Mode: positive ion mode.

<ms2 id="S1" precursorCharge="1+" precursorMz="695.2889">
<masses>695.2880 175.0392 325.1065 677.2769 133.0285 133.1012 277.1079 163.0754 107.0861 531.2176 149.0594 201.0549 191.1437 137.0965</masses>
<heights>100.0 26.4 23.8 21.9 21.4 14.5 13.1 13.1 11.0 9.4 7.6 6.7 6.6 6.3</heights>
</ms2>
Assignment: Fragments with one fitting formula: 137.0965 C9H13O+, 133.1012 C10H13+, 107.0861 C8H11+. No confident formula. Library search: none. tR 4.0 min.

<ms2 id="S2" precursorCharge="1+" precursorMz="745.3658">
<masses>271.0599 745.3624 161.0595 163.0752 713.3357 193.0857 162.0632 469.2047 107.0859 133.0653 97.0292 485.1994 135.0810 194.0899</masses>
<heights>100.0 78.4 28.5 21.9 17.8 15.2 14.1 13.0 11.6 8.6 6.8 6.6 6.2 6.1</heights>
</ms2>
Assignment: Fragments with one fitting formula: 135.0810 C9H11O+, 107.0859 C8H11+. No confident formula. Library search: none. tR 4.0 min.

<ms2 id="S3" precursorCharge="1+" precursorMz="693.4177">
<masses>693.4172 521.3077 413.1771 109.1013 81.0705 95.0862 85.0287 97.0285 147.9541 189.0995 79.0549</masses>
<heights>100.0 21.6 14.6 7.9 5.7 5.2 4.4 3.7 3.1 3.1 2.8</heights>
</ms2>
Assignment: Fragments with one fitting formula: 109.1013 C8H13+, 97.0285 C5H5O2+, 85.0287 C4H5O2+. No confident formula. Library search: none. tR 7.9 min.

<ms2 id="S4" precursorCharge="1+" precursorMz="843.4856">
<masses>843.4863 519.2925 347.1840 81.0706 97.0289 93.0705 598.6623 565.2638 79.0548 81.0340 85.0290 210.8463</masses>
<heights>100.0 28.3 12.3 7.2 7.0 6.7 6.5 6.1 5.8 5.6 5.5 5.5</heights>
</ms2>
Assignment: Fragments with one fitting formula: 97.0289 C5H5O2+, 93.0705 C7H9+, 85.0290 C4H5O2+, 81.0340 C5H5O+, 79.0548 C6H7+. No confident formula. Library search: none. tR 7.9 min.

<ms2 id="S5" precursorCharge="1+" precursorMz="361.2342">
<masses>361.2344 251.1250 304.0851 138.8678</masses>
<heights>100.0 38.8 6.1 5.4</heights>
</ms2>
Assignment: Likely formula C20H34O4 ([M+Na]+, ion C20H34NaO4+). tR 6.9 min.
Fragment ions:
- 251.1250: C12H20NaO4+
- 361.2344: precursor

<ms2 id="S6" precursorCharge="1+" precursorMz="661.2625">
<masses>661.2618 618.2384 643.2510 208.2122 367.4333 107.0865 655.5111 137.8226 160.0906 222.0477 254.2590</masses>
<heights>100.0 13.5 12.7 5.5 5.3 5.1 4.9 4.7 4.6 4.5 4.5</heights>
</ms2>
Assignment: Ion formula C36H38N4NaO7+; adduct and structure open. This ion alone may not settle the call. tR 7.2 min.

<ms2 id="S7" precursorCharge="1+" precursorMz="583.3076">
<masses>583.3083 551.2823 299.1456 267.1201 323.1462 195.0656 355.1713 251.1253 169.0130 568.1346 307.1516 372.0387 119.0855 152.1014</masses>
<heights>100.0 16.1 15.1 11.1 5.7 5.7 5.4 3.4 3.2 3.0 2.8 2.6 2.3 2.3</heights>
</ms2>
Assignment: Neutral losses: CH4O to 551.2823. Fragments with one fitting formula: 119.0855 C9H11+. No confident formula. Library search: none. tR 4.4 min.

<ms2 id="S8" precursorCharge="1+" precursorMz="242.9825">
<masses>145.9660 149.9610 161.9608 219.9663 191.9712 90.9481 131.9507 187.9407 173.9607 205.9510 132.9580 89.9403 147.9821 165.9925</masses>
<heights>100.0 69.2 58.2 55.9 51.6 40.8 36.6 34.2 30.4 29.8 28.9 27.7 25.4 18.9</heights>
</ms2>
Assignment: Reads as inorganic or metal-containing ion. tR 4.6 min.

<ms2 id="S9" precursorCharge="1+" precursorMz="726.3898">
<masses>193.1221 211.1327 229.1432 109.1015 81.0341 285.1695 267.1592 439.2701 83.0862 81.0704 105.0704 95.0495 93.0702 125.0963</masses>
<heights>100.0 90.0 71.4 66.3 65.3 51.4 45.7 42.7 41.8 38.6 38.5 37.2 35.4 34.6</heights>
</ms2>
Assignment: Best ion formula, uncertain: C33H60NO16+. tR 4.0 min.
Fragment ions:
- 81.0341: C5H5O+
- 81.0704: C6H9+
- 83.0862: C6H11+
- 93.0702: C7H9+
- 95.0495: C6H7O+
- 105.0704: C8H9+
- 109.1015: C8H13+
- 125.0963: C8H13O+
- 193.1221: C12H17O2+
- 211.1327: C12H19O3+
- 229.1432: C12H21O4+
- 267.1592: C15H23O4+
- 285.1695: C15H25O5+
- 439.2701: C24H39O7+

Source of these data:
Organism: Stachytarpheta cayennensis
Mass spectrometer: Q Exactive
Preparation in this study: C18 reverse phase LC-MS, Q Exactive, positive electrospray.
Latitude and longitude as deposited: 21.63 N, 158.04 W
Method: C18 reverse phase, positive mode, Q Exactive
Material: plant
Extract: methanol-water (4:1)
Data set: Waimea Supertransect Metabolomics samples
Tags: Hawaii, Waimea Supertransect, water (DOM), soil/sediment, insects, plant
